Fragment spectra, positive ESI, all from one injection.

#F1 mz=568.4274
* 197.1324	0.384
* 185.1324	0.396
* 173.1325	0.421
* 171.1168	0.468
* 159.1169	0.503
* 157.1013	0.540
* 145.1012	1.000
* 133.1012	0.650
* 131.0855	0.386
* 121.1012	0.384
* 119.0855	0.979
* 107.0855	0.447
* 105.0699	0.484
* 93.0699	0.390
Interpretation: Fragments with one fitting formula: 173.1325 C13H17+, 171.1168 C13H15+, 159.1169 C12H15+, 157.1013 C12H13+, 145.1012 C11H13+, 133.1012 C10H13+, 131.0855 C10H11+, 121.1012 C9H13+, 119.0855 C9H11+, 107.0855 C8H11+, 105.0699 C8H9+, 93.0699 C7H9+. Tentative formulas, best first: C36H59NO2P+ (100% of fragment height). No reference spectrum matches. Retention time: 6.0 min.

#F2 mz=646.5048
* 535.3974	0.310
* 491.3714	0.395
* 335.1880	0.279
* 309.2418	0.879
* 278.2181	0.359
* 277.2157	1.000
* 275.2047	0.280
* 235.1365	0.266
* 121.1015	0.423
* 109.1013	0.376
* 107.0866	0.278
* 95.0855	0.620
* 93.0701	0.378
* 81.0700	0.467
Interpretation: Fragments with one fitting formula: 121.1015 C9H13+, 109.1013 C8H13+, 95.0855 C7H11+, 93.0701 C7H9+, 81.0700 C6H9+. No formula scored well. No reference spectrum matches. Retention time: 6.0 min.

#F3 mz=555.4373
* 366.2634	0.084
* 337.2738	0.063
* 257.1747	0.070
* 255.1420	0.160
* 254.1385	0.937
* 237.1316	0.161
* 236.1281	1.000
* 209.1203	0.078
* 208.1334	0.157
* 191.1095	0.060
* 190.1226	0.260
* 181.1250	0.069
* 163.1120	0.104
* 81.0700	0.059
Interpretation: Best ion formula, uncertain: C31H59N2O6+. Retention time: 5.9 min.
Assigned peaks: 81.0700 = C6H9+; 163.1120 = C11H15O+; 190.1226 = C12H16NO+; 208.1334 = C12H18NO2+; 236.1281 = C13H18NO3+; 254.1385 = C13H20NO4+; 257.1747 = C14H25O4+; 337.2738 = C21H37O3+; 366.2634 = C21H36NO4+

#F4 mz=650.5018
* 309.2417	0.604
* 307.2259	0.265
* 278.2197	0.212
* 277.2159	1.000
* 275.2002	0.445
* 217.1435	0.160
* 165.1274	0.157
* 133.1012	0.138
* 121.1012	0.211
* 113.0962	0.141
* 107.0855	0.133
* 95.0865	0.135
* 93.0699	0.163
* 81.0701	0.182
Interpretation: Best ion formula, uncertain: C38H68NO7+. This scan alone may not settle the call. Retention time: 6.0 min.
Assigned peaks: 81.0701 = C6H9+; 93.0699 = C7H9+; 95.0865 = C7H11+; 107.0855 = C8H11+; 113.0962 = C7H13O+; 121.1012 = C9H13+; 133.1012 = C10H13+; 165.1274 = C11H17O+; 217.1435 = C11H21O4+; 275.2002 = C18H27O2+; 277.2159 = C18H29O2+; 307.2259 = C19H31O3+; 309.2417 = C19H33O3+

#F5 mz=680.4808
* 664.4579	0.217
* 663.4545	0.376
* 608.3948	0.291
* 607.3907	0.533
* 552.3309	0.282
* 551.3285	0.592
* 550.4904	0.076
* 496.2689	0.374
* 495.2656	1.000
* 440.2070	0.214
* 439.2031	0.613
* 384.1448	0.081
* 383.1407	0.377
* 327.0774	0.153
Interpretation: [M+NH4]+ of C42H63O4P, probably Tris(2,4-di-tert-butylphenyl)phosphate, CC(C)(C)c1ccc(OP(=O)(Oc2ccc(C(C)(C)C)cc2C(C)(C)C)Oc2ccc(C(C)(C)C)cc2C(C)(C)C)c(C(C)(C)C)c1. Retention time: 6.0 min.
Assigned peaks: 327.0774 = C18H16O4P+; 383.1407 = C22H24O4P+; 439.2031 = C26H32O4P+; 495.2656 = C30H40O4P+; 551.3285 = C34H48O4P+; 607.3907 = C38H56O4P+ (C4H11N lost); 663.4545 = C42H64O4P+ (NH3 lost); 664.4579 = C42H65O4P+•
Candidates for C42H63O4P [M+NH4]+, with the chance of each: Tris(2,4-di-tert-butylphenyl)phosphate, CC(C)(C)c1ccc(OP(=O)(Oc2ccc(C(C)(C)C)cc2C(C)(C)C)Oc2ccc(C(C)(C)C)cc2C(C)(C)C)c(C(C)(C)C)c1 (0.84); none of these (0.16)

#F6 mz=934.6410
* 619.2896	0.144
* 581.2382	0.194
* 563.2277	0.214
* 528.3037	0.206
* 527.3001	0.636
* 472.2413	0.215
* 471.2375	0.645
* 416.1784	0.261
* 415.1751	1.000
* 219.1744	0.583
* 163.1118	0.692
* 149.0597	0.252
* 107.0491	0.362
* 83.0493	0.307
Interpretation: [M+NH4]+ of C56H84O10, probably CC(C)(C)c1cc(CCC(=O)OCC(CO)(COC(=O)CCc2cc(C(C)(C)C)c(O)c(C(C)(C)C)c2)COC(=O)CCc2cc(C(C)(C)C)c(O)c(C(C)(C)C)c2)cc(C(C)(C)C)c1O. Retention time: 6.0 min.
Assigned peaks: 83.0493 = C5H7O+; 107.0491 = C7H7O+ hydroxybenzyl; 149.0597 = C9H9O2+; 163.1118 = C11H15O+; 219.1744 = C15H23O+; 415.1751 = C23H27O7+; 471.2375 = C27H35O7+; 527.3001 = C31H43O7+; 581.2382 = C32H37O10+
Candidates for C56H84O10 [M+NH4]+, with the chance of each: CC(C)(C)c1cc(CCC(=O)OCC(CO)(COC(=O)CCc2cc(C(C)(C)C)c(O)c(C(C)(C)C)c2)COC(=O)CCc2cc(C(C)(C)C)c(O)c(C(C)(C)C)c2)cc(C(C)(C)C)c1O (0.75); none of these (0.25)

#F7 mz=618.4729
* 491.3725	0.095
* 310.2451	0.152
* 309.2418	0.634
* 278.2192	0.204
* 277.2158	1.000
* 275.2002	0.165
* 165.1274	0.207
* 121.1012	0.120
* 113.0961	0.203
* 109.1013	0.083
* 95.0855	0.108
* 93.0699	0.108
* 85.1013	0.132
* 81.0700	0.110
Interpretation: Tentative formulas, best first: C37H64NO6+ (89% of fragment height). If C37H64NO6+: fragment formulas: 491.3725 C30H51O5+, 309.2418 C19H33O3+, 277.2158 C18H29O2+, 275.2002 C18H27O2+, 165.1274 C11H17O+, 121.1012 C9H13+, 113.0961 C7H13O+, 109.1013 C8H13+, 95.0855 C7H11+, 93.0699 C7H9+, 85.1013 C6H13+, 81.0700 C6H9+. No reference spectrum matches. Retention time: 6.0 min.

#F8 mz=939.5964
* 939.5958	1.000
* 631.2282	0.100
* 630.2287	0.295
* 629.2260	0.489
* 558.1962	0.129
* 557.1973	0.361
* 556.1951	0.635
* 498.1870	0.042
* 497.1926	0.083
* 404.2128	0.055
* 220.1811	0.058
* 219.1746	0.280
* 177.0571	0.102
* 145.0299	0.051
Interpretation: Best ion formula, uncertain: C56H84NaO10+. This scan alone may not settle the call. Some main peaks are unassigned, so the spectrum may be mixed. Retention time: 6.0 min.

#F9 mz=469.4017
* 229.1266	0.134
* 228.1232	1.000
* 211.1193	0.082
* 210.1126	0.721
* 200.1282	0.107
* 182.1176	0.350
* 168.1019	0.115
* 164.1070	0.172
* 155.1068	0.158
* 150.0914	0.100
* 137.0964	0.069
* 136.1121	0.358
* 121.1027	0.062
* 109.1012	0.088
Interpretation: Fragments with one fitting formula: 137.0964 C9H13O+, 136.1121 C9H14N+, 109.1012 C8H13+. Tentative formulas, best first: C27H53N2O4+ (84% of fragment height). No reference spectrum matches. Retention time: 6.0 min.

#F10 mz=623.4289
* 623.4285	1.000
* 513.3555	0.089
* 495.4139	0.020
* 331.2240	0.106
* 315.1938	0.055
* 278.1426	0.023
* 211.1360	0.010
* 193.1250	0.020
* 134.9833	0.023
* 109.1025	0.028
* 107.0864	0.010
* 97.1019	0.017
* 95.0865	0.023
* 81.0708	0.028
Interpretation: Fragments with one fitting formula: 107.0864 C8H11+, 97.1019 C7H13+, 95.0865 C7H11+, 81.0708 C6H9+. No formula scored well. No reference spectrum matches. Retention time: 6.0 min.

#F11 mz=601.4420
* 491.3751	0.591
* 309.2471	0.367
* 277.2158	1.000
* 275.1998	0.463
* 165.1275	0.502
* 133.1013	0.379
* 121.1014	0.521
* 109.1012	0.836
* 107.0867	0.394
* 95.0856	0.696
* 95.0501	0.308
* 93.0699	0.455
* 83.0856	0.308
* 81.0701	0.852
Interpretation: Fragments with one fitting formula: 133.1013 C10H13+, 121.1014 C9H13+, 109.1012 C8H13+, 95.0856 C7H11+, 95.0501 C6H7O+, 93.0699 C7H9+, 83.0856 C6H11+, 81.0701 C6H9+. No formula scored well. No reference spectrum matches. Retention time: 6.0 min.

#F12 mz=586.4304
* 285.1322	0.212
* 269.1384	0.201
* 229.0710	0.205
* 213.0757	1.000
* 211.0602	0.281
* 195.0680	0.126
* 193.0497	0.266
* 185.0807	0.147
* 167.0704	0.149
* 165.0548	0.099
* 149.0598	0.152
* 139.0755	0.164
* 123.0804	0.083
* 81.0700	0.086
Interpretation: Best ion formula, uncertain: C32H60NO8+. Retention time: 6.1 min.
Assigned peaks: 81.0700 = C6H9+; 123.0804 = C8H11O+; 139.0755 = C8H11O2+; 149.0598 = C9H9O2+; 165.0548 = C9H9O3+; 167.0704 = C9H11O3+; 185.0807 = C9H13O4+; 193.0497 = C10H9O4+; 195.0680 = C13H9NO+•; 211.0602 = C10H11O5+; 213.0757 = C10H13O5+; 229.0710 = C10H13O6+; 269.1384 = C14H21O5+; 285.1322 = C14H21O6+

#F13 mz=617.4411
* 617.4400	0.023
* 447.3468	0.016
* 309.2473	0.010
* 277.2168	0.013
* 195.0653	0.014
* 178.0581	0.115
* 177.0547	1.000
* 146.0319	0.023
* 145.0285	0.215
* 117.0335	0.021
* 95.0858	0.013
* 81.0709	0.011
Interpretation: Tentatively COc1cc(C=CC(=O)OCC2COC(=O)CCCCCCCCCCCCCCCCCCCCCCCO2)ccc1O or a related isomer (C37H60O7, [M+H]+). Retention time: 6.1 min.
Assigned peaks: 145.0285 = C9H5O2+; 177.0547 = C10H9O3+; 617.4400 = C37H61O7+ precursor
Candidates, with the chance of each: COc1cc(C=CC(=O)OCC2COC(=O)CCCCCCCCCCCCCCCCCCCCCCCO2)ccc1O as [M+H]+ (0.32); COc1cc(C=CC(=O)OCCCCCCCCCCCCCCCCCCCCCCCC(=O)OCC(O)CO)ccc1O as [M+H-H2O]+ (0.09); none of these (0.59)

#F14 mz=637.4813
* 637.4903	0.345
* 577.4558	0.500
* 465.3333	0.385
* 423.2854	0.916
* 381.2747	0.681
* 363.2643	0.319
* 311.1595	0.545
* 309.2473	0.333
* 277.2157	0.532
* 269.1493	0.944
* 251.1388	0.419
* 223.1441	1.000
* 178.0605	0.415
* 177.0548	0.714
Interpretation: No formula scored well. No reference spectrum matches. Retention time: 6.1 min.

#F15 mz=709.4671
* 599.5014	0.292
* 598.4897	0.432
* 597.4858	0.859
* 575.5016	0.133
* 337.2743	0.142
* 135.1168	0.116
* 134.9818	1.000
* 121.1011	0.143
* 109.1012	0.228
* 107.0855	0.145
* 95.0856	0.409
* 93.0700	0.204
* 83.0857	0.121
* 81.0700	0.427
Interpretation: Fragments with one fitting formula: 135.1168 C10H15+, 121.1011 C9H13+, 109.1012 C8H13+, 107.0855 C8H11+, 95.0856 C7H11+, 93.0700 C7H9+, 83.0857 C6H11+, 81.0700 C6H9+. No formula scored well. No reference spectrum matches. Retention time: 6.1 min.

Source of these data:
Organism or sample type: Zea mays with Bacillus subtilis
MS platform: Q-Exactive
Preparation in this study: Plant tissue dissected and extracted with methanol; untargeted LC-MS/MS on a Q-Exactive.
Study design: Corn tissue was incubated with Bacillus subtilis and compared with untreated control corn. Plant tissues were dissected and extracted with methanol for untargeted LC-MS/MS profiling, with samples arranged in multi-well plates.
Sample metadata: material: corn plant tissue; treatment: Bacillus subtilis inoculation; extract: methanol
Dataset: Corn-Bacillus Interaction V
MassIVE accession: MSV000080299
